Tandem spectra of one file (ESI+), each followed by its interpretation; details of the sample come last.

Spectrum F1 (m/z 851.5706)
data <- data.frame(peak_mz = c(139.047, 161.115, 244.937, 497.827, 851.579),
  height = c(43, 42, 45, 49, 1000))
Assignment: Tentative composition C42H84NaO15+. This ion alone may not settle the call. Elutes at 501 s.

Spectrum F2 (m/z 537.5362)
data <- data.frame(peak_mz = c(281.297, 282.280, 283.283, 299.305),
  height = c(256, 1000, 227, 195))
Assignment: [M+H]+ of C34H68N2O2; a weak lead is N-[2-(hexadecanoylamino)ethyl]hexadecanamide, CCCCCCCCCCCCCCCC(=O)NCCNC(=O)CCCCCCCCCCCCCCC or something close to it. Estimated probability 0.68. Elutes at 578 s.
Fragment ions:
- 299.305: C18H39N2O+
- 282.280: C18H36NO+
- 281.297: C18H37N2+
Structure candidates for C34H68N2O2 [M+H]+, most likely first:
- N-[2-(hexadecanoylamino)ethyl]hexadecanamide, CCCCCCCCCCCCCCCC(=O)NCCNC(=O)CCCCCCCCCCCCCCC, p=68%
- something else, p=32%

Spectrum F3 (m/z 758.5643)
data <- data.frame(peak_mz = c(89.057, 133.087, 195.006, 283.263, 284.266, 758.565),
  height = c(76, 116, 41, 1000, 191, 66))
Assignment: [M+NH4]+ of C38H76O13; probably CCCCCCCCCCCCCCCC(=O)OCCOCCOCCOCCOCCOCCOCCOCCOCCOCCOCCO or a near isomer. Estimated probability 0.72. Elutes at 506 s.
Fragment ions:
- 758.565: C38H80NO13+ (precursor)
- 283.263: C18H35O2+
- 133.087: C6H13O3+
Structure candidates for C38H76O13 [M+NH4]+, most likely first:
- CCCCCCCCCCCCCCCC(=O)OCCOCCOCCOCCOCCOCCOCCOCCOCCOCCOCCO, p=72%
- something else, p=28%

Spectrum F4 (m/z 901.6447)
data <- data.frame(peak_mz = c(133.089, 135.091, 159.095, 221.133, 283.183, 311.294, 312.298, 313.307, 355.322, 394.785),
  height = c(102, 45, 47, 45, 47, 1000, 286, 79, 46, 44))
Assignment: Tentative composition C46H93O16+. This ion alone may not settle the call. Estimated probability 0.65. Elutes at 545 s.
Fragment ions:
- 355.322: C22H43O3+
- 313.307: C20H41O2+
- 311.294: C20H39O2+
- 221.133: C17H17+

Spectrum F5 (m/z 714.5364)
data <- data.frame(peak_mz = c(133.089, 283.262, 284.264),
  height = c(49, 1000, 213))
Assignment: [M+NH4]+ of C36H72O12; probably CCCCCCCCCCCCCCCC(=O)OCCOCCOCCOCCOCCOCCOCCOCCOCCOCCO or a near isomer. Estimated probability 0.74. Elutes at 509 s.
Fragment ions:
- 283.262: C18H35O2+
Structure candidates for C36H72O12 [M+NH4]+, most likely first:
- CCCCCCCCCCCCCCCC(=O)OCCOCCOCCOCCOCCOCCOCCOCCOCCOCCO, p=74%
- something else, p=26%

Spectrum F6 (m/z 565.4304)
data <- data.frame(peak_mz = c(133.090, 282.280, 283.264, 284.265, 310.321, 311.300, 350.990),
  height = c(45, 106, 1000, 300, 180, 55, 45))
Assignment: [M+H]+ of C30H60O9; a weak lead is CCCCCCCCCCCCCCCC(=O)OCCOCCOCCOCCOCCOCCOCCO or something close to it. Estimated probability 0.59. Elutes at 517 s.
Fragment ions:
- 283.264: C18H35O2+
Structure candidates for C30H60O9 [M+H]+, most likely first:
- CCCCCCCCCCCCCCCC(=O)OCCOCCOCCOCCOCCOCCOCCO, p=59%
- something else, p=41%

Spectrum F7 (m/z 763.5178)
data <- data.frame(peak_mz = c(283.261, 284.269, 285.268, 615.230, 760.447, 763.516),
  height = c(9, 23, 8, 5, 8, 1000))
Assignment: [M+Na]+ of C38H76O13; a weak lead is CCCCCCCCCCCCCCCC(=O)OCCOCCOCCOCCOCCOCCOCCOCCOCCOCCOCCO or something close to it. A better scan would help confirm this. Estimated probability 0.68. Elutes at 506 s.
Fragment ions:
- 763.516: C38H76NaO13+ (precursor)
- 283.261: C18H35O2+
Structure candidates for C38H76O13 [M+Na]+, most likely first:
- CCCCCCCCCCCCCCCC(=O)OCCOCCOCCOCCOCCOCCOCCOCCOCCOCCOCCO, p=68%
- something else, p=32%

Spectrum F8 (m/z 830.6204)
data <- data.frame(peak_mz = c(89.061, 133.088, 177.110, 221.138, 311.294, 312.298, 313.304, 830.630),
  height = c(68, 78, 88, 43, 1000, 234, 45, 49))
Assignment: [M+NH4]+ of C42H84O14; probably CCCCCCCCCCCCCCCCCC(=O)OCCOCCOCCOCCOCCOCCOCCOCCOCCOCCOCCOCCO or a near isomer. Estimated probability 0.71. Elutes at 550 s.
Fragment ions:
- 311.294: C20H39O2+
- 221.138: C10H21O5+
- 177.110: C8H17O4+
- 89.061: C4H9O2+
Structure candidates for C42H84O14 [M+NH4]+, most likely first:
- CCCCCCCCCCCCCCCCCC(=O)OCCOCCOCCOCCOCCOCCOCCOCCOCCOCCOCCOCCO, p=71%
- something else, p=29%

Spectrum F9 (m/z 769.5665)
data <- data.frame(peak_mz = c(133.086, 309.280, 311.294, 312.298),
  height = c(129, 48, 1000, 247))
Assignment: [M+H]+ of C40H80O13; a weak lead is CCCCCCCCCCCCCCCCCC(=O)OCCOCCOCCOCCOCCOCCOCCOCCOCCOCCOCCO or something close to it. Estimated probability 0.65. Elutes at 552 s.
Fragment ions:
- 311.294: C20H39O2+
- 309.280: C20H37O2+
- 133.086: C6H13O3+
Structure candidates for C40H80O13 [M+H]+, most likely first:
- CCCCCCCCCCCCCCCCCC(=O)OCCOCCOCCOCCOCCOCCOCCOCCOCCOCCOCCO, p=65%
- something else, p=35%

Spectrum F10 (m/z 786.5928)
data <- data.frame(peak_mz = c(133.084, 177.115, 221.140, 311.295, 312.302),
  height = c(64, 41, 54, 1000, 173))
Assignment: [M+NH4]+ of C40H80O13; a weak lead is CCCCCCCCCCCCCCCCCC(=O)OCCOCCOCCOCCOCCOCCOCCOCCOCCOCCOCCO or something close to it. Estimated probability 0.65. Elutes at 551 s.
Fragment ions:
- 311.295: C20H39O2+
- 221.140: C10H21O5+
- 133.084: C6H13O3+
Structure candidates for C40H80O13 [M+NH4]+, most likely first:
- CCCCCCCCCCCCCCCCCC(=O)OCCOCCOCCOCCOCCOCCOCCOCCOCCOCCOCCO, p=65%
- something else, p=35%

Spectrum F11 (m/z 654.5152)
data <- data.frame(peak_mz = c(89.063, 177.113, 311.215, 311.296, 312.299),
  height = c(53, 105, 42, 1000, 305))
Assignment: [M+NH4]+ of C34H68O10; probably CCCCCCCCCCCCCCCCCC(=O)OCCOCCOCCOCCOCCOCCOCCOCCO or a near isomer. Class: Fatty Acyls. Estimated probability 0.73. Elutes at 558 s.
Fragment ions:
- 311.296: C20H39O2+
Structure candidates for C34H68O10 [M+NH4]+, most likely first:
- CCCCCCCCCCCCCCCCCC(=O)OCCOCCOCCOCCOCCOCCOCCOCCO, p=73%
- something else, p=27%

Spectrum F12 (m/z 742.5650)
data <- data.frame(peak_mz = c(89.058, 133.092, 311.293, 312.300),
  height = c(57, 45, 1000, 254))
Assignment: [M+NH4]+ of C38H76O12; a weak lead is CCCCCCCCCCCCCCCCCC(=O)OCCOCCOCCOCCOCCOCCOCCOCCOCCOCCO or something close to it. Class: Fatty Acyls. Estimated probability 0.69. Elutes at 553 s.
Fragment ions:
- 311.293: C20H39O2+
- 89.058: C4H9O2+
Structure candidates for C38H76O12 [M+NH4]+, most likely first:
- CCCCCCCCCCCCCCCCCC(=O)OCCOCCOCCOCCOCCOCCOCCOCCOCCOCCO, p=69%
- something else, p=31%

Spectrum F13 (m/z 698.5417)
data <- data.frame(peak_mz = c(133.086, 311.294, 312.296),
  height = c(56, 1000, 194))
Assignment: [M+NH4]+ of C36H72O11; a weak lead is CCCCCCCCCCCCCCCCCC(=O)OCCOCCOCCOCCOCCOCCOCCOCCOCCO or something close to it. Class: Fatty Acyls. Estimated probability 0.69. Elutes at 556 s.
Fragment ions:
- 311.294: C20H39O2+
- 133.086: C6H13O3+
Structure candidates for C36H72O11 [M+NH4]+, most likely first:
- CCCCCCCCCCCCCCCCCC(=O)OCCOCCOCCOCCOCCOCCOCCOCCOCCO, p=69%
- something else, p=31%

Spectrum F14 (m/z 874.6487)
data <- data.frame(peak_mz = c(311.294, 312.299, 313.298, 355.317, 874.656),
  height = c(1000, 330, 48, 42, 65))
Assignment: Likely formula C44H88O15 ([M+NH4]+, ion C44H92NO15+). A better scan would help confirm this. Estimated probability 0.74. Elutes at 548 s.
Fragment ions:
- 355.317: C22H43O3+
- 311.294: C20H39O2+
Structure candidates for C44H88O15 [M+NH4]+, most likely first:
- CCCCCCCCCCCCCCCCCC(=O)OCCOCCOCCOCCOCCOCCOCCOCCOCCOCCOCCOCCOCCO (in silico), p=16%
- something else, p=84%

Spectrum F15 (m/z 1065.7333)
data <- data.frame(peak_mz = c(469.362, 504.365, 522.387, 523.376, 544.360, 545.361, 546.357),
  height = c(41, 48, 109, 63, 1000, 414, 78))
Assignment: The ion is C60H102N2NaO12+. Much of the strong signal is not assigned to this ion. Elutes at 334 s.

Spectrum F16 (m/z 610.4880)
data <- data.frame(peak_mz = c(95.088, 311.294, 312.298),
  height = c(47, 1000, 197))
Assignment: [M+NH4]+ of C32H64O9; a weak lead is CCCCCCCCCCCCCCCCCC(=O)OCCOCCOCCOCCOCCOCCOCCO or something close to it. Class: Fatty Acyls. Estimated probability 0.57. Elutes at 560 s.
Fragment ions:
- 311.294: C20H39O2+
Structure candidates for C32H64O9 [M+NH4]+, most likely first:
- CCCCCCCCCCCCCCCCCC(=O)OCCOCCOCCOCCOCCOCCOCCO, p=57%
- something else, p=43%

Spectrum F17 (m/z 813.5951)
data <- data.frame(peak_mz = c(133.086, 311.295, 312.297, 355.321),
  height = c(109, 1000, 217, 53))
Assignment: [M+H]+ of C42H84O14; a weak lead is CCCCCCCCCCCCCCCCCC(=O)OCCOCCOCCOCCOCCOCCOCCOCCOCCOCCOCCOCCO or something close to it. Class: Fatty Acyls. Estimated probability 0.67. Elutes at 549 s.
Fragment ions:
- 355.321: C22H43O3+
- 311.295: C20H39O2+
- 133.086: C6H13O3+
Structure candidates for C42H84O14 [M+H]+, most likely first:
- CCCCCCCCCCCCCCCCCC(=O)OCCOCCOCCOCCOCCOCCOCCOCCOCCOCCOCCOCCO, p=67%
- something else, p=33%

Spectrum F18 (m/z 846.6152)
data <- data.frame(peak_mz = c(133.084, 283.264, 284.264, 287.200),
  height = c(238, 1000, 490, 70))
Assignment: [M+NH4]+ of C42H84O15; probably CCCCCCCCCCCCCCCC(=O)OCCOCCOCCOCCOCCOCCOCCOCCOCCOCCOCCOCCOCCO or a near isomer. Estimated probability 0.72. Elutes at 502 s.
Fragment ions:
- 287.200: C19H27O2+
- 283.264: C18H35O2+
Structure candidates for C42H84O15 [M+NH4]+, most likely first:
- CCCCCCCCCCCCCCCC(=O)OCCOCCOCCOCCOCCOCCOCCOCCOCCOCCOCCOCCOCCO, p=72%
- something else, p=28%

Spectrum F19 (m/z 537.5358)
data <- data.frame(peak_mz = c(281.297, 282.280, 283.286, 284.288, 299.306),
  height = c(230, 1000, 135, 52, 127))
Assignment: [M+H]+ of C34H68N2O2; a weak lead is N-[2-(hexadecanoylamino)ethyl]hexadecanamide, CCCCCCCCCCCCCCCC(=O)NCCNC(=O)CCCCCCCCCCCCCCC or something close to it. Class: Fatty Acyls. Estimated probability 0.68. Elutes at 580 s.
Fragment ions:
- 299.306: C18H39N2O+
- 282.280: C18H36NO+
- 281.297: C18H37N2+
Structure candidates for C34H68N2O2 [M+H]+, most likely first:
- N-[2-(hexadecanoylamino)ethyl]hexadecanamide, CCCCCCCCCCCCCCCC(=O)NCCNC(=O)CCCCCCCCCCCCCCC, p=68%
- something else, p=32%

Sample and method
Instrument: maXis
Time: 1 h
Setting: bioreactor
Treatment: Leucochoic acid
Study: Bile Acid Bioreactor Samples
MassIVE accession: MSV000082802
